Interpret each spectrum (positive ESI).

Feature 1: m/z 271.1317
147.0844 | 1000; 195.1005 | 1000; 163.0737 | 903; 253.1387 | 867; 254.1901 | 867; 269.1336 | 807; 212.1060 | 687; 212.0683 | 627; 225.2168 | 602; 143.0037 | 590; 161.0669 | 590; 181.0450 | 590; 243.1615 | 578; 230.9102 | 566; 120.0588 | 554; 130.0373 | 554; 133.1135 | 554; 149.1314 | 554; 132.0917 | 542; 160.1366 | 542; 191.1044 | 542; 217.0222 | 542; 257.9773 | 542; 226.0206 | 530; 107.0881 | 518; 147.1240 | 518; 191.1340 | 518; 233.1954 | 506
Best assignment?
Best ion formula, uncertain: C15H20NaO3+. Another ion of the same compound would help confirm this. Eluted at 2.9 min.

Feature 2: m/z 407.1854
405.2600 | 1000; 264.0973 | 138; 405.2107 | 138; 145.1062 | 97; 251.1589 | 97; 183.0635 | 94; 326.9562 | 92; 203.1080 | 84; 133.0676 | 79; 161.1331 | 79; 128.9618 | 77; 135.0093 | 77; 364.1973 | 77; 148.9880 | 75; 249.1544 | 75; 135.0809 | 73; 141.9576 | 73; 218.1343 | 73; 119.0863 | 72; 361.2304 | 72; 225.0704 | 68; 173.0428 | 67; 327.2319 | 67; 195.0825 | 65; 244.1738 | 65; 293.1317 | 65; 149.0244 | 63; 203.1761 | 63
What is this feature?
Best ion formula, uncertain: C23H28NaO5+. This scan alone may not settle the call. Much of the strong signal is not assigned to this ion. Eluted at 7.2 min.

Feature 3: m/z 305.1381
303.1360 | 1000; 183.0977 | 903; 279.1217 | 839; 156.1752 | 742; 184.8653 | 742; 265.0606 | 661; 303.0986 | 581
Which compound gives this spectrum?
Best ion formula, uncertain: C17H21O5+. May be an in-source fragment. Eluted at 10.5 min.

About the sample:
Organism or sample type: Cyanobacteria
Acquired on: maXis
Preparation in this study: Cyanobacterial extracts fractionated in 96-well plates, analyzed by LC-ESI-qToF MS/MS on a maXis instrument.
Run details: method: LC-ESI-qToF MS/MS, maXis
Study: Cyanobacteria
Repository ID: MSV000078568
